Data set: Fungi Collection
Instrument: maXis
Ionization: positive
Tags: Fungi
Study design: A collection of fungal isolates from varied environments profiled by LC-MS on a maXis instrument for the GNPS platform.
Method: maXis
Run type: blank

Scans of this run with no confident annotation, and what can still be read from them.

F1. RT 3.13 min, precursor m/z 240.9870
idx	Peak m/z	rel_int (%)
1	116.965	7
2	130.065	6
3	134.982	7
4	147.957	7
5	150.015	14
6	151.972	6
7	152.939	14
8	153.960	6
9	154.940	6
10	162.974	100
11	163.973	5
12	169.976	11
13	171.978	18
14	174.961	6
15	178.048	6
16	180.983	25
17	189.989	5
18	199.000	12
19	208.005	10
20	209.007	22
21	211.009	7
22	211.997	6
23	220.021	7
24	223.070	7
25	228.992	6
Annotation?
Reads as inorganic or metal-containing ion. A better scan would help confirm this.

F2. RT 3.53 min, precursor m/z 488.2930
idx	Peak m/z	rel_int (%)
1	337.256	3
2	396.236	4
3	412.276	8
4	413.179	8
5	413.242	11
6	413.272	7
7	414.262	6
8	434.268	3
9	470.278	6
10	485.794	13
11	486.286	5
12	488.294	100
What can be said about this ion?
Best ion formula, uncertain: C26H43NNaO6+. Another ion of the same compound would help confirm this.

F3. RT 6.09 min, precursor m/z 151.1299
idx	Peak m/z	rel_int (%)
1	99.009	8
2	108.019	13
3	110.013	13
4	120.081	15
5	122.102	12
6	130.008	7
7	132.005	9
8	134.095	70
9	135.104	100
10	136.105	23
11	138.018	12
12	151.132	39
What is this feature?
Not annotated.

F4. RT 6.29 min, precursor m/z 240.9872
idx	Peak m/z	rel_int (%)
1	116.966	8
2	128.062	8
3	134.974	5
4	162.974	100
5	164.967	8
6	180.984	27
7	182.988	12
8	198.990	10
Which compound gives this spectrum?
Reads as inorganic or metal-containing ion.

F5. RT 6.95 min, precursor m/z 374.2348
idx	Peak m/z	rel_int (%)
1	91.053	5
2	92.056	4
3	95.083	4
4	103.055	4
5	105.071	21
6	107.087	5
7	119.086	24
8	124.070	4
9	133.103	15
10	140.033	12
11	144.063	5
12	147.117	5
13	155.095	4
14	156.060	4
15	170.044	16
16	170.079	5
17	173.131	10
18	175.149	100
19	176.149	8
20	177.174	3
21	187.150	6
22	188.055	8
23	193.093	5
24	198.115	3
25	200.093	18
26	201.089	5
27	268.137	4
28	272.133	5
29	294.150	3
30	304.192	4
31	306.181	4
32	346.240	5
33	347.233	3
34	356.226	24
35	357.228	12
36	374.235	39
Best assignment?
[M+H]+ of C22H31NO4; best candidate, uncertain: Equisetin, CC=CC1C=CC2CC(C)CCC2C1(C)C(O)=C1C(=O)C(CO)N(C)C1=O.
Structure candidates for C22H31NO4 [M+H]+, most likely first: Equisetin, CC=CC1C=CC2CC(C)CCC2C1(C)C(O)=C1C(=O)C(CO)N(C)C1=O (69%); Paecilosetin, CC=CC1C=CC2CC(C)CCC2C1(C)C(O)=C1C(=O)NC(C(C)O)C1=O (10%); none of these (21%)
Peaks: m/z 374.235 precursor; m/z 346.240 C21H32NO3+; m/z 200.093 C9H14NO4+; m/z 187.150 C14H19+; m/z 175.149 C13H19+; m/z 173.131 C13H17+; m/z 170.044 C7H8NO4+; m/z 147.117 C11H15+; m/z 140.033 C6H6NO3+; m/z 133.103 C10H13+; m/z 119.086 C9H11+; m/z 107.087 C8H11+; m/z 105.071 C8H9+; m/z 103.055 C8H7+; m/z 91.053 C7H7+

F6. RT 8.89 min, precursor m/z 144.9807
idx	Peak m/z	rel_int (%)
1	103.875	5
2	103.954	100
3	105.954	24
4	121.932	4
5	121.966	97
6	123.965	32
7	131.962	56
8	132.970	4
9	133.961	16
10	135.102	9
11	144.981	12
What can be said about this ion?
Reads as inorganic or metal-containing ion.

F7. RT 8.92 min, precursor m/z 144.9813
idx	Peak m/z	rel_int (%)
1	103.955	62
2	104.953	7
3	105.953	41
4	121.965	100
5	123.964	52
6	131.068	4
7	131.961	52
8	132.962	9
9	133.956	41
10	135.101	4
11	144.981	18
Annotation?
Reads as inorganic or metal-containing ion.

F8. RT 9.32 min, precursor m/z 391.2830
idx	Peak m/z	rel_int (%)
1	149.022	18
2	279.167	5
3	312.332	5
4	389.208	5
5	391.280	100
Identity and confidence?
Best ion formula, uncertain: C24H39O4+.
Peaks: m/z 391.280 precursor; m/z 149.022 C8H5O3+

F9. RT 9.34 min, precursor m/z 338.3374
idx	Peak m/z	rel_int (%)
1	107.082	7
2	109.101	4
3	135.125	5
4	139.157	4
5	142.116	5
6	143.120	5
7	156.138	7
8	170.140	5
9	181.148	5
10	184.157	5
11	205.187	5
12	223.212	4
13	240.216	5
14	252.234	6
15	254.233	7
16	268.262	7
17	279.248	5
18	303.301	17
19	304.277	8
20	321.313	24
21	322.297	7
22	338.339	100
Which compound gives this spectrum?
Ion formula C22H44NO+; adduct and structure open. A better scan would help confirm this.

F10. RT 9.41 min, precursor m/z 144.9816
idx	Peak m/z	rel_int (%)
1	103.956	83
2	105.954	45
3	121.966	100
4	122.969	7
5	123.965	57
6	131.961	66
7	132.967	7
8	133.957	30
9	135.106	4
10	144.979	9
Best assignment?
Reads as inorganic or metal-containing ion.

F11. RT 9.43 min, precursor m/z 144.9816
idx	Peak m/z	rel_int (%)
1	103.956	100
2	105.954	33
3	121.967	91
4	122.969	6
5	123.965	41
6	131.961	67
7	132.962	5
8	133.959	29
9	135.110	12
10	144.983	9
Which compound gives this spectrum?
Reads as inorganic or metal-containing ion.

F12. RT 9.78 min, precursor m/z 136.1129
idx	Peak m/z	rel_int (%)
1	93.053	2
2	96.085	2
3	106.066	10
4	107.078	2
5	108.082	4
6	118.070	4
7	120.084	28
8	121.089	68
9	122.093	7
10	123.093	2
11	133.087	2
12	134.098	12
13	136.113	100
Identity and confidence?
Ion formula C9H14N+; adduct and structure open. A better scan would help confirm this.
Peaks: m/z 136.113 precursor; m/z 108.082 C7H10N+; m/z 106.066 C7H8N+

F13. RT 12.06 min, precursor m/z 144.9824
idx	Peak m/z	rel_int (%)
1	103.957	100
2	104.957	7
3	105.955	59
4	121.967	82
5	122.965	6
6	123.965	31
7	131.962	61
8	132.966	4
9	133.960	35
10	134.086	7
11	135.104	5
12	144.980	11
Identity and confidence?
Reads as inorganic or metal-containing ion.

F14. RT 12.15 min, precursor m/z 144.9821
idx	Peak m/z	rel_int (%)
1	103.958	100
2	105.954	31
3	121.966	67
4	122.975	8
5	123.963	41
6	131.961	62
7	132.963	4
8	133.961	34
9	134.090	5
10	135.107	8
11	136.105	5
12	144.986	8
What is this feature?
Reads as inorganic or metal-containing ion.
